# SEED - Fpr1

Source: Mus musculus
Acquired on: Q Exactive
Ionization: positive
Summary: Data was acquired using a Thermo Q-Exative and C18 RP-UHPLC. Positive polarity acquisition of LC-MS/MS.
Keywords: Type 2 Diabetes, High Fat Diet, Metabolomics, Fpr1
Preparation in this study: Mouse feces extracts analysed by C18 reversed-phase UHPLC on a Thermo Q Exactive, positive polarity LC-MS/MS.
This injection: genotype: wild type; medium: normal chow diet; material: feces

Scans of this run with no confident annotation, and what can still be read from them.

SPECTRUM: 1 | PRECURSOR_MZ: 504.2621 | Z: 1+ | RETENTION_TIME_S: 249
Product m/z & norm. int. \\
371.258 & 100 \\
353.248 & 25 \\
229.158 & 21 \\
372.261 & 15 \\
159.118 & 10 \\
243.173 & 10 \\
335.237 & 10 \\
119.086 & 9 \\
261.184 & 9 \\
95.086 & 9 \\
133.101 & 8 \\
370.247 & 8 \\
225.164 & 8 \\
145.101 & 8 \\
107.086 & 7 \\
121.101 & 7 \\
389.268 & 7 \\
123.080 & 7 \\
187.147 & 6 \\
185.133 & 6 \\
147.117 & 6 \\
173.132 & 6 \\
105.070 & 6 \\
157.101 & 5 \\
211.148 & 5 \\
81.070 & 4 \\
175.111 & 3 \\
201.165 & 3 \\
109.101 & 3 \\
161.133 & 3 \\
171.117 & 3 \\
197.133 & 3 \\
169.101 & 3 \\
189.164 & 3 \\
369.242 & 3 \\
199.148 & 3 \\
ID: Composition C24H42NO8S+; not identified further.

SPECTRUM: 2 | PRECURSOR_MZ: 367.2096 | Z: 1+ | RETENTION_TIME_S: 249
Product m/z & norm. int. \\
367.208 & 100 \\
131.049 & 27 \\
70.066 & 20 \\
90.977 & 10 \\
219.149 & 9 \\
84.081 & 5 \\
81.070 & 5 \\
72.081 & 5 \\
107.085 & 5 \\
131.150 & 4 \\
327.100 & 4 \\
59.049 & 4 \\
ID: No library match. No formula scored well. Low-mass fragments fit 107.085 C8H11+, 84.081 C5H10N+, 81.070 C6H9+, 72.081 C4H10N+, 70.066 C4H8N+, 59.049 C3H7O+.

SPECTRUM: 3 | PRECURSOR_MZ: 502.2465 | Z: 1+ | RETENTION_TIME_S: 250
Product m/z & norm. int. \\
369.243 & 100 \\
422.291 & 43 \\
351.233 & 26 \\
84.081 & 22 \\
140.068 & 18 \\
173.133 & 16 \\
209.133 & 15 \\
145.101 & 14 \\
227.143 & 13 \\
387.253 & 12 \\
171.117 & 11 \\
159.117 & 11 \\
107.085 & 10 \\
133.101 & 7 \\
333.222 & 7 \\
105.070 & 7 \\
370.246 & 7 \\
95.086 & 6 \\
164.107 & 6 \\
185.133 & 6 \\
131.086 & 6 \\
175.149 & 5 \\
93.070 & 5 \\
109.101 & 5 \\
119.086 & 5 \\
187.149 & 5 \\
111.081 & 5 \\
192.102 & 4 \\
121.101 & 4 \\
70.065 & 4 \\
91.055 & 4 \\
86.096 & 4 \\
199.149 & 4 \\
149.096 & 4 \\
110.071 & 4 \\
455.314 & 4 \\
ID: Tentative composition C24H40NO8S+.

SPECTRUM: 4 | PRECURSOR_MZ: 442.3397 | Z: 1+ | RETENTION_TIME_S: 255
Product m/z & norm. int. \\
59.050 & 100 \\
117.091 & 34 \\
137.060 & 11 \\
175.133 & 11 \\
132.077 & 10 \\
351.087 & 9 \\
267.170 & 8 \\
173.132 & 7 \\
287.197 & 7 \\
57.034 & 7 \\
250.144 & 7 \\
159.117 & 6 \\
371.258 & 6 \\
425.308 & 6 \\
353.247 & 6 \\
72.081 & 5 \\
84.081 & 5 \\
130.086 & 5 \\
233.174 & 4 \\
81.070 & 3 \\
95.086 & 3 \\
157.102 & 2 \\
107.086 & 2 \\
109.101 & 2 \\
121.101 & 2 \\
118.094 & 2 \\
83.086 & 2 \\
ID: Likely PPG (7), CC(O)COC(C)COC(C)COC(C)COC(C)COC(C)COC(C)CO (C21H44O8, [M+NH4]+). Class: Organooxygen compounds. Confidence 0.85.
Candidates for C21H44O8 [M+NH4]+, with the chance of each: PPG (7), CC(O)COC(C)COC(C)COC(C)COC(C)COC(C)COC(C)CO 0.85; other 0.15
Peak formulas, by exact mass: 233.174 C12H25O4+; 175.133 C9H19O3+; 173.132 C13H17+; 159.117 C12H15+; 137.060 C8H9O2+; 117.091 C6H13O2+; 59.050 C3H7O+; 57.034 C3H5O+

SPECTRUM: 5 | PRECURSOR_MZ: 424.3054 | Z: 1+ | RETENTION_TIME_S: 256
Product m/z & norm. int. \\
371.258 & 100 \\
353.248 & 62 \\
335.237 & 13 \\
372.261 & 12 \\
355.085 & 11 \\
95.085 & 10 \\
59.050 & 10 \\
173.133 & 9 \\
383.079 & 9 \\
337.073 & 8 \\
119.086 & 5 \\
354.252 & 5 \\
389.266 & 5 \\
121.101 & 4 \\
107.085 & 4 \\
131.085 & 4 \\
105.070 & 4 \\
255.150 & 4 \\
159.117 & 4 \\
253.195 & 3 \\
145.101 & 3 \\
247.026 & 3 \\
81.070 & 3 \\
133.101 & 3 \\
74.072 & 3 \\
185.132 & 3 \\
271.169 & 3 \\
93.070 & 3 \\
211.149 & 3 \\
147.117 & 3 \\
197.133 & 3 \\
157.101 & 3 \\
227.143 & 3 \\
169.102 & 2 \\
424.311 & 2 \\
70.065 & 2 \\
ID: C24H42NO5+; most likely C24H38O5 as [M+NH4]+. No structure assigned. Confidence 0.92.
Candidates for C24H38O5 [M+NH4]+, with the chance of each: 7-Ketodeoxycholic acid, CC(CCC(=O)O)C1CCC2C3C(=O)CC4CC(O)CCC4(C)C3CC(O)C12C 0.30; CC(CCC(=O)O)C1CCC2C3C(O)CC4CC(O)CCC4(C)C3C(=O)CC12C 0.04; other 0.66
Peak formulas, by exact mass: 371.258 C24H35O3+ loss of 2 H2O + NH3; 353.248 C24H33O2+ loss of H9NO3; 335.237 C24H31O+ loss of H11NO4; 173.133 C13H17+; 121.101 C9H13+; 119.086 C9H11+; 107.085 C8H11+; 95.085 C7H11+; 59.050 C3H7O+

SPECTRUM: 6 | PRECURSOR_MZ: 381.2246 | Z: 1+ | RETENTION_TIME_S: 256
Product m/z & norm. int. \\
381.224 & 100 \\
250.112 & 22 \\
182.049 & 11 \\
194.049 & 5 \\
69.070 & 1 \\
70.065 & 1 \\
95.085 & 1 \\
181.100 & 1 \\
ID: Tentative composition C19H34NaO6+. This ion alone may not settle the call.

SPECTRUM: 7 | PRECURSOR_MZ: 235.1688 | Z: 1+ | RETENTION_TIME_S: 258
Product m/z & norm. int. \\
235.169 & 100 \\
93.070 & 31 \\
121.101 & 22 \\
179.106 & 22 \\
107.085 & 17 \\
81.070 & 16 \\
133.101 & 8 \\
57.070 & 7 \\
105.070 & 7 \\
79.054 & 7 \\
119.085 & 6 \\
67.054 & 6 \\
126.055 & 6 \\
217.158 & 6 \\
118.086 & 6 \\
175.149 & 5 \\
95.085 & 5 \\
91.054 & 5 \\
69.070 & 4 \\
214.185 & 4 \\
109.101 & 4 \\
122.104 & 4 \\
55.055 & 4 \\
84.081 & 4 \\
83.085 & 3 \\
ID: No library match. No formula scored well. Mass differences fit H2O to 217.158, C4H8 to 179.106, C2H4O2 to 175.149. Low-mass fragments fit 133.101 C10H13+, 121.101 C9H13+, 109.101 C8H13+, 107.085 C8H11+, 105.070 C8H9+, 95.085 C7H11+, 93.070 C7H9+, 91.054 C7H7+, 84.081 C5H10N+, 83.085 C6H11+, 81.070 C6H9+, 79.054 C6H7+, 69.070 C5H9+, 67.054 C5H7+, 57.070 C4H9+, 55.055 C4H7+.

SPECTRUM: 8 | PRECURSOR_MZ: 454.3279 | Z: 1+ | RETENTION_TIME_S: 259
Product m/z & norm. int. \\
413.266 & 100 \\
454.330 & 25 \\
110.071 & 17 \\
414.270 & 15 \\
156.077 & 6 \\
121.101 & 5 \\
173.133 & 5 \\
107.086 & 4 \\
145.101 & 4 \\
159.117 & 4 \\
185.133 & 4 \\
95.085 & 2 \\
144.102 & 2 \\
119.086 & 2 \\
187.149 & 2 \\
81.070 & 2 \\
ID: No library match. No formula scored well. Low-mass fragments fit 156.077 C6H10N3O2+, 110.071 C5H8N3+.

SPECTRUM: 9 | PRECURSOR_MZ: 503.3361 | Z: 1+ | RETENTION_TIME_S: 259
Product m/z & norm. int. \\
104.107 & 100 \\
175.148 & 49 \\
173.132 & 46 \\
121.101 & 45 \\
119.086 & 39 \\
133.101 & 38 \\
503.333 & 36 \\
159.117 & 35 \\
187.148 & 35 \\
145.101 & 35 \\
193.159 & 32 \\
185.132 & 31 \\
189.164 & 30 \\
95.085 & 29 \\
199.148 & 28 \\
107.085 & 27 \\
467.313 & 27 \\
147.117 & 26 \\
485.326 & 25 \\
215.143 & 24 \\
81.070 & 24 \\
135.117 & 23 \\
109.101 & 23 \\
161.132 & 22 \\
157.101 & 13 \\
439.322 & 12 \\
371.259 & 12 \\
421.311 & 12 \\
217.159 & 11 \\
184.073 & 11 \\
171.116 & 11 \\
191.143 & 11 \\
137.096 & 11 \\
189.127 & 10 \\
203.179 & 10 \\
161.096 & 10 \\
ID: Composition C30H47O6+; not identified further. Confidence 0.98.
Peak formulas, by exact mass: 503.333 precursor; 485.326 C30H45O5+ loss of H2O; 439.322 C29H43O3+ loss of CH2O2 + H2O; 421.311 C29H41O2+ loss of CH6O4; 371.259 C24H35O3+; 217.159 C15H21O+; 215.143 C15H19O+; 203.179 C15H23+; 199.148 C15H19+; 193.159 C13H21O+; 191.143 C13H19O+; 189.164 C14H21+; 189.127 C13H17O+; 187.148 C14H19+; 185.132 C14H17+; 184.073 C9H12O4+•; 175.148 C13H19+; 173.132 C13H17+; 171.116 C13H15+; 161.132 C12H17+; 161.096 C11H13O+; 159.117 C12H15+; 157.101 C12H13+; 147.117 C11H15+; 145.101 C11H13+; 137.096 C9H13O+; 135.117 C10H15+; 133.101 C10H13+; 121.101 C9H13+; 119.086 C9H11+; 109.101 C8H13+; 107.085 C8H11+; 95.085 C7H11+; 81.070 C6H9+

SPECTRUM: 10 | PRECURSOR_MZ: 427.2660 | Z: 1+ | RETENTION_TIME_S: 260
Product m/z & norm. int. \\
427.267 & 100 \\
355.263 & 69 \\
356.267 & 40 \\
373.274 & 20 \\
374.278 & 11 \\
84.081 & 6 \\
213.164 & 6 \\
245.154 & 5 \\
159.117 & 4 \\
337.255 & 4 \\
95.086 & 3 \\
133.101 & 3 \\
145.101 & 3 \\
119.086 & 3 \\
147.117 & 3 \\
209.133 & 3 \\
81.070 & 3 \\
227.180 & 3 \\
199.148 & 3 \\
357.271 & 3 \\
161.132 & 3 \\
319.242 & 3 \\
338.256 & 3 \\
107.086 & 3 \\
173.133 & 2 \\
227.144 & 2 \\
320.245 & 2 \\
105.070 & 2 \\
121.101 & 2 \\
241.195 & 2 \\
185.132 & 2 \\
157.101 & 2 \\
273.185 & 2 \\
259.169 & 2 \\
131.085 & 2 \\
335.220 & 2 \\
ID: Composition C21H40NaO7+; not identified further. This ion alone may not settle the call.

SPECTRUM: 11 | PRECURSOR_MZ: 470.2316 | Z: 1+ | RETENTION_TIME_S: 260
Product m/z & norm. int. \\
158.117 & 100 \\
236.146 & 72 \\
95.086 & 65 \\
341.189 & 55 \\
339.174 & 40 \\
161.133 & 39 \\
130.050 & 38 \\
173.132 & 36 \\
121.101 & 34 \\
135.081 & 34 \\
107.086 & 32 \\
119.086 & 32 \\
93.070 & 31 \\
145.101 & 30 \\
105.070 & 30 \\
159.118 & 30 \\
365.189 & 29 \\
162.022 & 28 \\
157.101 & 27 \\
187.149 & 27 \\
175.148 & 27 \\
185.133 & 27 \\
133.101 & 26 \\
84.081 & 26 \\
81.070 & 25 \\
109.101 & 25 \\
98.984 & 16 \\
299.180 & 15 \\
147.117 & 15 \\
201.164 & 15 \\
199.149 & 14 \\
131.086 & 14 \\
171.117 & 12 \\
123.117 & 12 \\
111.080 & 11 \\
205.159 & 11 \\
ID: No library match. Candidate ion formulas, none certain: C22H36N3O6S+ (score 0.47, explains 96%). Mass differences fit C5H7NO3 to 341.189. Low-mass fragments fit 173.132 C13H17+, 171.117 C13H15+, 161.133 C12H17+, 158.117 C8H16NO2+, 157.101 C12H13+, 147.117 C11H15+, 145.101 C11H13+, 135.081 C9H11O+, 133.101 C10H13+, 131.086 C10H11+, 130.050 C5H8NO3+, 123.117 C9H15+, 121.101 C9H13+, 119.086 C9H11+, 111.080 C7H11O+, 109.101 C8H13+, 107.086 C8H11+, 105.070 C8H9+, 95.086 C7H11+, 93.070 C7H9+, 84.081 C5H10N+, 81.070 C6H9+.

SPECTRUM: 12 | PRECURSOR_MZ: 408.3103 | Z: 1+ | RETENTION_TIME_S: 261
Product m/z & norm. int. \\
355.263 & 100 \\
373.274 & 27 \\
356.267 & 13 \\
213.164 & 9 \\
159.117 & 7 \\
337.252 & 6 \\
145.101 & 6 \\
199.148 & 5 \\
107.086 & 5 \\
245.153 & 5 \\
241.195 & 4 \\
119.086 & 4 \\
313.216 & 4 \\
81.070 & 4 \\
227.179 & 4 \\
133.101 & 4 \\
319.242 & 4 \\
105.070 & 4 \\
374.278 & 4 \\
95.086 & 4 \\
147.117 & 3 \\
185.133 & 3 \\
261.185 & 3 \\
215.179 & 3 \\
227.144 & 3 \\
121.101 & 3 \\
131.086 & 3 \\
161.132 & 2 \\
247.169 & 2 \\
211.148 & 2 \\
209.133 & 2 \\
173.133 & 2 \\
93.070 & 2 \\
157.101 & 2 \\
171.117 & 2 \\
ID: [M+NH4]+ of C24H38O4; a weak lead is 7alpha-hydroxy-3-oxo-5beta-cholan-24-oate, CC(CCC(=O)O)C1CCC2C3C(O)CC4CC(=O)CCC4(C)C3CCC12C or something close to it. Class: Steroids and steroid derivatives. Confidence 0.69.
Candidates for C24H38O4 [M+NH4]+, with the chance of each: Apocholic acid, CC(CCC(=O)O)C1CCC2=C3CCC4CC(O)CCC4(C)C3CC(O)C21C 0.30; 7alpha-hydroxy-3-oxo-5beta-cholan-24-oate, CC(CCC(=O)O)C1CCC2C3C(O)CC4CC(=O)CCC4(C)C3CCC12C 0.12; other 0.58
Peak formulas, by exact mass: 373.274 C24H37O3+ loss of H2O + NH3; 355.263 C24H35O2+ loss of 2 H2O + NH3; 337.252 C24H33O+ loss of H9NO3; 313.216 C21H29O2+ loss of C3H13NO2; 213.164 C16H21+; 199.148 C15H19+; 159.117 C12H15+; 145.101 C11H13+; 119.086 C9H11+; 107.086 C8H11+; 81.070 C6H9+

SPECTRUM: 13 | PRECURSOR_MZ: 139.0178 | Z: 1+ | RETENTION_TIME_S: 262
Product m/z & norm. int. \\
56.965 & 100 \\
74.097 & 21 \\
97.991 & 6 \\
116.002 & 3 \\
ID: Reads as inorganic or metal-containing ion. Confidence 0.80.

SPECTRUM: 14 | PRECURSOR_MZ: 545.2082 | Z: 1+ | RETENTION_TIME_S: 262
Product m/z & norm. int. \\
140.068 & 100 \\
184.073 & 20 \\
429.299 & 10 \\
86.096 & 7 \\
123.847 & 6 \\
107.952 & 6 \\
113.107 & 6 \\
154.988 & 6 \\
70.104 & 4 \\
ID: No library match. No formula scored well. Low-mass fragments fit 113.107 C6H13N2+, 86.096 C5H12N+.

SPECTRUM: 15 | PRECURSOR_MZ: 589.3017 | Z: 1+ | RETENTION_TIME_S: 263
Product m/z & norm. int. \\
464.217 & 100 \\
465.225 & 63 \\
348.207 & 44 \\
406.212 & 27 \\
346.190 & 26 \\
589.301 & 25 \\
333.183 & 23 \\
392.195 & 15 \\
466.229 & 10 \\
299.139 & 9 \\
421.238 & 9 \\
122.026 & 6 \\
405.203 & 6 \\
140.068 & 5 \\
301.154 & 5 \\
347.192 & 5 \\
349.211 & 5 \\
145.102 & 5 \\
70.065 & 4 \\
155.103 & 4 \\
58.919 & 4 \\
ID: C33H41N4O6+; most likely C33H40N4O6 as [M+H]+. No structure assigned. Class: Tetrapyrroles and derivatives. Confidence 0.84.
Candidates for C33H40N4O6 [M+H]+, with the chance of each: CC=C1C(=CC2=NC(=Cc3[nH]c(CC4NC(=O)C(CC)=C4C)c(C)c3CCC(=O)O)C(CCC(=O)O)=C2C)NC(=O)C1C (in silico) 0.13; other 0.87
Peak formulas, by exact mass: 589.301 precursor; 464.217 C26H30N3O5+; 406.212 C24H28N3O3+; 405.203 C21H29N2O6+; 392.195 C23H26N3O3+; 348.207 C22H26N3O+; 346.190 C22H24N3O+; 333.183 C21H23N3O+•; 301.154 C17H21N2O3+; 299.139 C17H19N2O3+; 70.065 C4H8N+

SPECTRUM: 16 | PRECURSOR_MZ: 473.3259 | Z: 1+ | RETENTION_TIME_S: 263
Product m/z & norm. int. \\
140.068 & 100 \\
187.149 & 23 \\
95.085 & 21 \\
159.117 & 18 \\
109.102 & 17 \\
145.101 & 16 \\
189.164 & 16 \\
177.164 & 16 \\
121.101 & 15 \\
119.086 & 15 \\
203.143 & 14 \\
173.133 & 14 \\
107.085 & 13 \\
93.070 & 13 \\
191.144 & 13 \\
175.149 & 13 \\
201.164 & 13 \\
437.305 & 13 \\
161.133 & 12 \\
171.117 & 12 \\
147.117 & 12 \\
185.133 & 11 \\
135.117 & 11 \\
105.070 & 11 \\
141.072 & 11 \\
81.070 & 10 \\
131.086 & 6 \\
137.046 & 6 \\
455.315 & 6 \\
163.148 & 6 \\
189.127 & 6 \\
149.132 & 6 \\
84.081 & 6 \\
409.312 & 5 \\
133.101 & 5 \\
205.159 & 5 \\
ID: Tentative composition C29H45O5+. Confidence 0.78.
Peak formulas, by exact mass: 455.315 C29H43O4+ loss of H2O; 437.305 C29H41O3+ loss of 2 H2O; 409.312 C28H41O2+ loss of CH2O2 + H2O; 205.159 C14H21O+; 203.143 C14H19O+; 201.164 C15H21+; 191.144 C13H19O+; 189.164 C14H21+; 189.127 C13H17O+; 187.149 C14H19+; 185.133 C14H17+; 177.164 C13H21+; 175.149 C13H19+; 173.133 C13H17+; 171.117 C13H15+; 163.148 C12H19+; 161.133 C12H17+; 159.117 C12H15+; 149.132 C11H17+; 147.117 C11H15+; 145.101 C11H13+; 135.117 C10H15+; 133.101 C10H13+; 131.086 C10H11+; 121.101 C9H13+; 119.086 C9H11+; 109.102 C8H13+; 107.085 C8H11+; 105.070 C8H9+; 95.085 C7H11+; 93.070 C7H9+; 81.070 C6H9+
